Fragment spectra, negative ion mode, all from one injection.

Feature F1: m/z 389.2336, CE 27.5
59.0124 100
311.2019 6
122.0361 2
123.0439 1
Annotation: Likely formula C23H34O5 ([M-H]-, ion C23H33O5-).

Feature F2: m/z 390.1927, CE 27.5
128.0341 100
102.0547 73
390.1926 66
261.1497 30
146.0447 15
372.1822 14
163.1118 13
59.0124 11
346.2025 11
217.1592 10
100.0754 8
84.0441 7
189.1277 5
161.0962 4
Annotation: Tentative composition C21H28NO6-.

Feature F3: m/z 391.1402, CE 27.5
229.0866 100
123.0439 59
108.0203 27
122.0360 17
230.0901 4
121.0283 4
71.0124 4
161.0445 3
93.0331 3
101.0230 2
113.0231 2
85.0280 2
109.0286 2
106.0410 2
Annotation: Fragments with one fitting formula: 122.0360 C5H4N3O-, 108.0203 C4H2N3O-.

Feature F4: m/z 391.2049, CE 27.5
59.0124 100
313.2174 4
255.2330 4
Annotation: Likely formula C23H33ClO3 ([M-H]-, ion C23H32ClO3-).

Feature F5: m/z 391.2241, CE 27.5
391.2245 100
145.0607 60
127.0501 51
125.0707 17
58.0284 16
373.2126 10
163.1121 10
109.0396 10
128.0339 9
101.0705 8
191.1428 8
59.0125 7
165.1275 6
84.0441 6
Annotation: Likely formula C21H32N2O5 ([M-H]-, ion C21H31N2O5-).

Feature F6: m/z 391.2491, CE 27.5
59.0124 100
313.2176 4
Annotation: Ion formula C23H35O5-; adduct and structure open.

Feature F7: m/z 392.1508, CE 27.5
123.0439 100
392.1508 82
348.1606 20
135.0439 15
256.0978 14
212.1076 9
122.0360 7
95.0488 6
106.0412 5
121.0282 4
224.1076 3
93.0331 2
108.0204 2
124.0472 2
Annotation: Tentative composition C23H22NO5-.

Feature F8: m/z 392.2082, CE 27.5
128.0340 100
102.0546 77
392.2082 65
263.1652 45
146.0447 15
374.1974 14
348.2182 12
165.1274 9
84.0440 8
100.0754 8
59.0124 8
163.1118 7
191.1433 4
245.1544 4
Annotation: Tentative composition C21H30NO6-.

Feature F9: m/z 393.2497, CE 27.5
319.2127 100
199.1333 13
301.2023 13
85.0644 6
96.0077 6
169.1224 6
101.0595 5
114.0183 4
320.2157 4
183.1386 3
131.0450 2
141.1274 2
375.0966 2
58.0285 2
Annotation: Candidate ion formulas, none certain: C19H37O8- (score 0.30, explains 30%).

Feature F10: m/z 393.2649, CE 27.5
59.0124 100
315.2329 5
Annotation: Ion formula C23H37O5-; adduct and structure open.

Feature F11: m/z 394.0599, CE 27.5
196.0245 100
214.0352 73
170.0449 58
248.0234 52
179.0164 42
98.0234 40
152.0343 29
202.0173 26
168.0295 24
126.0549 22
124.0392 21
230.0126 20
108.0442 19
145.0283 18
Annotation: No annotation.

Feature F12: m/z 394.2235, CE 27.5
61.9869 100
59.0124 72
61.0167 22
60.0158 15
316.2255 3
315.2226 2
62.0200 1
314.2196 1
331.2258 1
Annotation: Tentative composition C21H32NO6-.

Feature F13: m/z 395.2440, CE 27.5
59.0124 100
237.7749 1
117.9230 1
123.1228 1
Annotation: Likely formula C22H36O6 ([M-H]-, ion C22H35O6-).

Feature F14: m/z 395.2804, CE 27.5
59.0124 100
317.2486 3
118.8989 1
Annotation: Likely formula C23H40O5 ([M-H]-, ion C23H39O5-).

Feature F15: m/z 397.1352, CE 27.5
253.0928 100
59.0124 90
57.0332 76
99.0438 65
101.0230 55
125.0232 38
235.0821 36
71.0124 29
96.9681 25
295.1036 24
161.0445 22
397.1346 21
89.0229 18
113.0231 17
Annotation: Tentative composition C15H25O12-.

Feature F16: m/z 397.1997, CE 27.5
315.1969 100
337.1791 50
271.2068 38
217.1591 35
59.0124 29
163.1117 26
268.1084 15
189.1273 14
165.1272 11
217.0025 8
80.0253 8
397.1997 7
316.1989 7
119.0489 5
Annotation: Neutral losses: C2H4O2 to 337.1791. Fragments with one fitting formula: 80.0253 C3H2N3-.

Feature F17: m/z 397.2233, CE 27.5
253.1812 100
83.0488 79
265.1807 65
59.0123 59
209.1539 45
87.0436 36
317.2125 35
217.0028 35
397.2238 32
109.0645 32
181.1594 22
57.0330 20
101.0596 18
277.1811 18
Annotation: Ion formula C21H33O7-; adduct and structure open.

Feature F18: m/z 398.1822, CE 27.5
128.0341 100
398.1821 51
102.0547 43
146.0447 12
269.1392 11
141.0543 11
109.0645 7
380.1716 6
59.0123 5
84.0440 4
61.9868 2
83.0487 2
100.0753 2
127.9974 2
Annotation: Tentative composition C19H28NO8-.

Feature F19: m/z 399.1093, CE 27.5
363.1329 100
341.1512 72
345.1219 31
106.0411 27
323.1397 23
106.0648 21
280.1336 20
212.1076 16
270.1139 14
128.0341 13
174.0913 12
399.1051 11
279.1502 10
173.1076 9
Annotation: Neutral losses: HCl to 363.1329. Fragments with one fitting formula: 106.0411 C5H4N3-.

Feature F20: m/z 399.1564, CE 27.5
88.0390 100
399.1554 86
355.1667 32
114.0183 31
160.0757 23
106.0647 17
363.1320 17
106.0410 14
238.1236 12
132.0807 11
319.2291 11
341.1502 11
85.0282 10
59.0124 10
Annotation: Likely formula C21H24N2O6 ([M-H]-, ion C21H23N2O6-).

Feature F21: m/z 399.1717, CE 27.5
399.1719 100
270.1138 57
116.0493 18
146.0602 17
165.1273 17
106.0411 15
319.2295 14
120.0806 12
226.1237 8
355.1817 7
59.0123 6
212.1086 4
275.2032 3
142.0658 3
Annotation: Neutral losses: CO2 to 355.1817. Fragments with one fitting formula: 106.0411 C5H4N3-.

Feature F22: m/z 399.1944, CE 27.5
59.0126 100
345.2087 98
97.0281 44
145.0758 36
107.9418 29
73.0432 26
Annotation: Tentative composition C21H32ClO5-.

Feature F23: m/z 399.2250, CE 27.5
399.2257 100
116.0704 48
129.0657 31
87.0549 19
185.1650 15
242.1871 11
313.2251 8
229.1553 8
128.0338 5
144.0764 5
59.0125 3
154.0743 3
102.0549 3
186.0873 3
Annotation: Likely formula C18H32N4O6 ([M-H]-, ion C18H31N4O6-).

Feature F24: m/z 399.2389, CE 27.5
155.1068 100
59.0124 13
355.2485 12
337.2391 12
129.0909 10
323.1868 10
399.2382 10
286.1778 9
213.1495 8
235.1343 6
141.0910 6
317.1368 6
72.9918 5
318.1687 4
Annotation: Likely formula C21H36O7 ([M-H]-, ion C21H35O7-).

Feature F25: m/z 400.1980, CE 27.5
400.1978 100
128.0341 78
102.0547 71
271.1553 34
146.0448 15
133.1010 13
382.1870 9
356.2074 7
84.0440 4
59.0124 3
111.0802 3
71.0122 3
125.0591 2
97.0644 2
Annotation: Tentative composition C19H30NO8-.

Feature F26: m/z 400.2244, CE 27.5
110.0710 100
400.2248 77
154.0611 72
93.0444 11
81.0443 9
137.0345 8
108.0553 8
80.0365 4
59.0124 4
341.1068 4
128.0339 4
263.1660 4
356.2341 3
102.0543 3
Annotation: Likely formula C22H31N3O4 ([M-H]-, ion C22H30N3O4-).

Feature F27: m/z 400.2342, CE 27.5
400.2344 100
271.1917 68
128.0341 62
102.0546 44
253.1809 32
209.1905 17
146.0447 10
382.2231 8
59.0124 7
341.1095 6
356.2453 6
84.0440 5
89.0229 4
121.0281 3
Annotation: Ion formula C20H34NO7-; adduct and structure open.

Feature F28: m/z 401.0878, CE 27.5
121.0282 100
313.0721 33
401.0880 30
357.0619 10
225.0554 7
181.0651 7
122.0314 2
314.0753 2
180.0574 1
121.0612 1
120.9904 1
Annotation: Tentative composition C20H17O9-.

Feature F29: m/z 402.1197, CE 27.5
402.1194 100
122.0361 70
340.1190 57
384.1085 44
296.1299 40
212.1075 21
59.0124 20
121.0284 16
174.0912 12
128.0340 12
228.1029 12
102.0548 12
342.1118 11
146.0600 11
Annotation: Likely formula C20H21NO8 ([M-H]-, ion C20H20NO8-).

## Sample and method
Species named by the depositors: Marchantia polymorpha
Acquired on: Q Exactive
Title: Reference metabolome of Marchantia polymorpha, several tissues, redundant spectra removed
